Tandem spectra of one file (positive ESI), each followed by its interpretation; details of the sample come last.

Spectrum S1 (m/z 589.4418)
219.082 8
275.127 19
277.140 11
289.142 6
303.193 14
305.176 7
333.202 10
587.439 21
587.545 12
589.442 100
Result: Tentative composition C36H61O6+. This scan alone may not settle the call. RT 9.3 min.

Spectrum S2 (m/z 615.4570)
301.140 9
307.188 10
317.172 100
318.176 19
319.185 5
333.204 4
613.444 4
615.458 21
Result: Tentative composition C36H64NaO6+. RT 9.3 min.
Peak formulas, by exact mass: 301.140 = C16H22NaO4+ | 307.188 = C16H28NaO4+ | 317.172 = C17H26NaO4+ | 615.458 = C36H64NaO6+ precursor
Ranked candidates for C36H64O6 [M+Na]+: CCCCCCCCCCCC=CCCC(O)C(O)CCC(O)C1CCC(CCCCCCCC2=CC(C)OC2=O)O1, p=17% | CCCCCCCCCCC(O)C1CCC(C2CCC(C(O)CCCCCCCCCCCC3=CC(C)OC3=O)O2)O1, p=9% | calamistrin E, CCCCCCCCCC=CCCC(O)C1CCC(C(O)CCCCCCCCCC(O)CCC2=CC(C)OC2=O)O1, p=8% | CCCCCCCCCCC(O)C1CCC(C2CCC(C(O)CCCCCCCCC(O)CC3=CC(C)OC3=O)C2)O1, p=6% | not listed, p=60%

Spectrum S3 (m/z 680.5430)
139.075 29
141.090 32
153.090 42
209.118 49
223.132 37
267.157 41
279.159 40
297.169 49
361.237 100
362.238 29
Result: No confident match or formula. RT 9.3 min.

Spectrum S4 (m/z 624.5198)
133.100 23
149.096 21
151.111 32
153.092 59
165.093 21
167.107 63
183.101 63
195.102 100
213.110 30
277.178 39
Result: Tentative composition C37H70NO6+. RT 9.4 min.
Peak formulas, by exact mass: 149.096 = C10H13O+ | 151.111 = C10H15O+ | 153.092 = C9H13O2+ | 167.107 = C10H15O2+ | 183.101 = C10H15O3+ | 195.102 = C11H15O3+ | 277.178 = C17H25O3+

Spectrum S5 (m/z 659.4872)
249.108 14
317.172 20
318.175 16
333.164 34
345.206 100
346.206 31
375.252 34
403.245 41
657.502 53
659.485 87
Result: Tentative composition C40H67O7+. RT 9.5 min.

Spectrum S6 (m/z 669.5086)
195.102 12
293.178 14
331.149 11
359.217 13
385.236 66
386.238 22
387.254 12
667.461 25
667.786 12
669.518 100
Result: No annotation. RT 9.5 min.

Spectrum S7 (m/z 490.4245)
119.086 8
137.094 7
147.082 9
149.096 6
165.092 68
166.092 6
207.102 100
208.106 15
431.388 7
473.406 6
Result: Tentatively alpha-TOCHOPHERYL ACETATE, CC(=O)Oc1c(C)c(C)c2c(c1C)CCC(C)(CCCC(C)CCCC(C)CCCC(C)C)O2 or a related isomer (C31H52O3, [M+NH4]+). Likely class: Prenol lipids. RT 9.8 min.
Peak formulas, by exact mass: 119.086 = C9H11+ | 149.096 = C10H13O+ | 165.092 = C10H13O2+ | 207.102 = C12H15O3+ | 431.388 = C29H51O2+ (loss of C2H5NO)
Ranked candidates for C31H52O3 [M+NH4]+: alpha-TOCHOPHERYL ACETATE, CC(=O)Oc1c(C)c(C)c2c(c1C)CCC(C)(CCCC(C)CCCC(C)CCCC(C)C)O2, p=59% | CCCCCCCCCCCCCCCCC1(C)CCc2c(C)c(OC(C)=O)c(C)c(C)c2O1, p=5% | CC(=O)Oc1c(C)c(C)c2c(c1C)CCC(C)(CCCCC(C)CCCC(C)CCC(C)C)O2, p=4% | CCC(C)CCCC(C)CCCC(C)CCC1(C)CCc2c(C)c(OC(C)=O)c(C)c(C)c2O1, p=3% | CCC(CCCC(C)CCCC(C)C)CCC1(C)CCc2c(C)c(OC(C)=O)c(C)c(C)c2O1, p=3% | not listed, p=26%

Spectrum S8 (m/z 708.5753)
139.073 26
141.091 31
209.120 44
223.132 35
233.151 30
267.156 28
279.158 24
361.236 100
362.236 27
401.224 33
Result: Not annotated. RT 9.8 min.

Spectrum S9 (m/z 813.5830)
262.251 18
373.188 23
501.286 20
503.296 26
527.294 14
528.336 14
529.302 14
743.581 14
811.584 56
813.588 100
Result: Unknown. RT 9.8 min.

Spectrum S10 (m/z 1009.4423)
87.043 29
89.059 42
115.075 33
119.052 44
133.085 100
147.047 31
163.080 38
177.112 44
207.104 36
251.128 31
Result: Fragments with one fitting formula: 89.059 C4H9O2+, 87.043 C4H7O2+. RT 9.8 min.

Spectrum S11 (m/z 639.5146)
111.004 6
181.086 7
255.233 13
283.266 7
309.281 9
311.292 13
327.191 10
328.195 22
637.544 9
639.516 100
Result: No confident match or formula. RT 9.8 min.

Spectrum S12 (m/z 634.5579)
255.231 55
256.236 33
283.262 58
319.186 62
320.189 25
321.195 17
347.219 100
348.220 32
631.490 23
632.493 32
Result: Unknown. RT 9.8 min.

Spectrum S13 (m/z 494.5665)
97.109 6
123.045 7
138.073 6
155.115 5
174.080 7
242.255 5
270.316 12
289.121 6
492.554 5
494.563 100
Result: Tentative composition C34H72N+. RT 9.8 min.

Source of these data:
Sample origin: Homo sapiens
MS platform: maXis
Side: Right
Treatment: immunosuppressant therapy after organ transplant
Extract: methanol 100%
Method: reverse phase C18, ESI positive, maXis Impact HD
Clinical group: transplant recipients, chronic illness
Time: lab visit
Material: face skin swab
Title: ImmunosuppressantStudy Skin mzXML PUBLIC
